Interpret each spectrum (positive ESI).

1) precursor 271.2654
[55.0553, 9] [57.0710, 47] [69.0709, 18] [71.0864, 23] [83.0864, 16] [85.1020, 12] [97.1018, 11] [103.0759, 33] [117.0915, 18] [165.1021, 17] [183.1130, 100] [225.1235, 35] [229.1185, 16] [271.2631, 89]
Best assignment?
Fragments with one fitting formula: 97.1018 C7H13+, 85.1020 C6H13+, 83.0864 C6H11+, 71.0864 C5H11+, 69.0709 C5H9+, 57.0710 C4H9+, 55.0553 C4H7+. Formula: undetermined. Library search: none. Retention time: 8.0 min.

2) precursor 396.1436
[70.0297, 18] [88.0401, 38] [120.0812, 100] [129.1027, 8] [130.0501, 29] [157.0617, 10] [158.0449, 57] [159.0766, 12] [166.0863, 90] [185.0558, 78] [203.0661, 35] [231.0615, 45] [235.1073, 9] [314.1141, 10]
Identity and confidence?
Fragments with one fitting formula: 120.0812 C8H10N+, 88.0401 C3H6NO2+, 70.0297 C3H4NO+. Often a marker: 120.0812 (phenylalanine immonium); isomers are possible. Formula: undetermined. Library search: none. Retention time: 8.0 min.

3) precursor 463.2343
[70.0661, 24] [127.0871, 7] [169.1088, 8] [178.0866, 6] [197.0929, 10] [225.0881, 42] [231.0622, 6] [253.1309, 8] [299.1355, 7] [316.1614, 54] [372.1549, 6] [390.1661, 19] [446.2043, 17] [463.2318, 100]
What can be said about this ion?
Fragments with one fitting formula: 70.0661 C4H8N+. Often a marker: 70.0661 (proline immonium); isomers are possible. Formula: undetermined. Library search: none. Retention time: 8.0 min.

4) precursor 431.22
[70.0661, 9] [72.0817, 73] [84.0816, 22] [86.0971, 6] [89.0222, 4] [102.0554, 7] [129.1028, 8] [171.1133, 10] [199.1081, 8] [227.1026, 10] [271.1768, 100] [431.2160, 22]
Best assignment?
Fragments with one fitting formula: 102.0554 C4H8NO2+, 86.0971 C5H12N+, 84.0816 C5H10N+, 72.0817 C4H10N+, 70.0661 C4H8N+. Often a marker: 84.0816 (lysine or pipecolate immonium); isomers are possible. Formula: undetermined. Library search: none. Retention time: 8.0 min.

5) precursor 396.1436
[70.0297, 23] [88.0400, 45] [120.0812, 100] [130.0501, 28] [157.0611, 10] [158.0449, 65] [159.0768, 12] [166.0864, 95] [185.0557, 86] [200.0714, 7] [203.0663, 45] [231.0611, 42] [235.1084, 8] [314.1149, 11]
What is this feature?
Fragments with one fitting formula: 88.0400 C3H6NO2+, 70.0297 C3H4NO+. Formula: undetermined. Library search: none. Retention time: 8.1 min.

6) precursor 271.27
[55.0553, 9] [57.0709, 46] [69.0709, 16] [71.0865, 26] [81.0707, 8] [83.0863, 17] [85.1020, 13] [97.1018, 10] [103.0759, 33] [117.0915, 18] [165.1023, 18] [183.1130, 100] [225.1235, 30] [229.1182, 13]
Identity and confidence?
Fragments with one fitting formula: 71.0865 C5H11+, 69.0709 C5H9+, 57.0709 C4H9+, 55.0553 C4H7+. Formula: undetermined. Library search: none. Retention time: 8.1 min.

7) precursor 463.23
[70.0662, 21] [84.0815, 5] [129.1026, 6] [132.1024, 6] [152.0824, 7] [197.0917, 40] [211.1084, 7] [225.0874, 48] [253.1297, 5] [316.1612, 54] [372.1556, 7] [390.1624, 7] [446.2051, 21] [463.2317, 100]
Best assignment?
Fragments with one fitting formula: 84.0815 C5H10N+, 70.0662 C4H8N+. Often a marker: 70.0662 (proline immonium); isomers are possible. Formula: undetermined. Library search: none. Retention time: 8.1 min.

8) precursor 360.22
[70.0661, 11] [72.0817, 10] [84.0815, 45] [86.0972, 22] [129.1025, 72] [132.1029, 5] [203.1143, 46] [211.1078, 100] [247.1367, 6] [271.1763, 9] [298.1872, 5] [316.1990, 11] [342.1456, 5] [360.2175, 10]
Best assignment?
Fragments with one fitting formula: 86.0972 C5H12N+, 84.0815 C5H10N+, 72.0817 C4H10N+, 70.0661 C4H8N+. Often a marker: 86.0972 (leucine or isoleucine immonium), 84.0815 (lysine or pipecolate immonium); isomers are possible. Formula: undetermined. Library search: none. Retention time: 8.1 min.

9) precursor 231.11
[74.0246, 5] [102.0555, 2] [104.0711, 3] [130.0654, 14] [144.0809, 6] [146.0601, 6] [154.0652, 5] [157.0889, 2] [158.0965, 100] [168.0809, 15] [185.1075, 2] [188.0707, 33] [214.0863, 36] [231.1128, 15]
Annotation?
Formula: undetermined. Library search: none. Retention time: 8.1 min.

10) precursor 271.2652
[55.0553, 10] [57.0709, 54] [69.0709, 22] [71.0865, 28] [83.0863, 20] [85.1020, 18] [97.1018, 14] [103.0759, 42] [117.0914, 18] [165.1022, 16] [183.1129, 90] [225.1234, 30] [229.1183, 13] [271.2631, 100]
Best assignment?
Fragments with one fitting formula: 97.1018 C7H13+, 85.1020 C6H13+, 83.0863 C6H11+, 71.0865 C5H11+, 69.0709 C5H9+, 57.0709 C4H9+, 55.0553 C4H7+. Formula: undetermined. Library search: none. Retention time: 8.1 min.

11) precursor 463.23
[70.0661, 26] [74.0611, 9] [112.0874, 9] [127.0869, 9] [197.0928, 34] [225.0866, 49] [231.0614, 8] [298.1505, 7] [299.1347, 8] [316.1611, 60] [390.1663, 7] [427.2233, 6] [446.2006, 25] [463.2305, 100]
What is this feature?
Fragments with one fitting formula: 74.0611 C3H8NO+, 70.0661 C4H8N+. Often a marker: 70.0661 (proline immonium); isomers are possible. Formula: undetermined. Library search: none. Retention time: 8.1 min.

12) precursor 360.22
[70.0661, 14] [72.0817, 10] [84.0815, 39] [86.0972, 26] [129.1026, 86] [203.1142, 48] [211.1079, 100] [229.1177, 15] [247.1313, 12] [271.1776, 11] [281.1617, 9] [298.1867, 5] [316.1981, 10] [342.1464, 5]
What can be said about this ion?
Fragments with one fitting formula: 86.0972 C5H12N+, 84.0815 C5H10N+, 72.0817 C4H10N+, 70.0661 C4H8N+. Often a marker: 86.0972 (leucine or isoleucine immonium), 84.0815 (lysine or pipecolate immonium); isomers are possible. Formula: undetermined. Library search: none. Retention time: 8.1 min.

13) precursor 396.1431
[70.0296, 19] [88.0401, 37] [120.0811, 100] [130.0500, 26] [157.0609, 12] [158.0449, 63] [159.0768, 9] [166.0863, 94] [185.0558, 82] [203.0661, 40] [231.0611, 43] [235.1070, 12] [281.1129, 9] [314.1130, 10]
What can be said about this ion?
Fragments with one fitting formula: 88.0401 C3H6NO2+, 70.0296 C3H4NO+. Formula: undetermined. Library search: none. Retention time: 8.1 min.

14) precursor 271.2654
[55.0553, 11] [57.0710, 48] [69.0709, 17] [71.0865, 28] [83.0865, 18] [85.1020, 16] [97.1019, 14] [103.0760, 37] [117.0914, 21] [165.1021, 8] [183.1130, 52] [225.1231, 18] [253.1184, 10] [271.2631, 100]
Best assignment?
Fragments with one fitting formula: 97.1019 C7H13+, 85.1020 C6H13+, 83.0865 C6H11+, 71.0865 C5H11+, 69.0709 C5H9+, 57.0710 C4H9+, 55.0553 C4H7+. Formula: undetermined. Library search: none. Retention time: 8.1 min.

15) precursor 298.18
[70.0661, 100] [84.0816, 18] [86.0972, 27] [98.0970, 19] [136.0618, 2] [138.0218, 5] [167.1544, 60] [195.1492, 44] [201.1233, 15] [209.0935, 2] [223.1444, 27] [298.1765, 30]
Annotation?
Fragments with one fitting formula: 98.0970 C6H12N+, 86.0972 C5H12N+, 84.0816 C5H10N+, 70.0661 C4H8N+. Often a marker: 86.0972 (leucine or isoleucine immonium), 84.0816 (lysine or pipecolate immonium), 70.0661 (proline immonium); isomers are possible. Formula: undetermined. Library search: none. Retention time: 8.1 min.

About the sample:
Source: Streptomyces coelicolor
Instrument: Diones UltiMate 3000
Preparation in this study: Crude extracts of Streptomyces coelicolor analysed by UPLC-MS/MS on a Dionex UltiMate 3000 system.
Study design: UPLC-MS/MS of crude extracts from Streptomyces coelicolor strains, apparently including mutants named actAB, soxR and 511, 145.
Data set: Streptomyces data August 2019
Keywords: Streptomyces
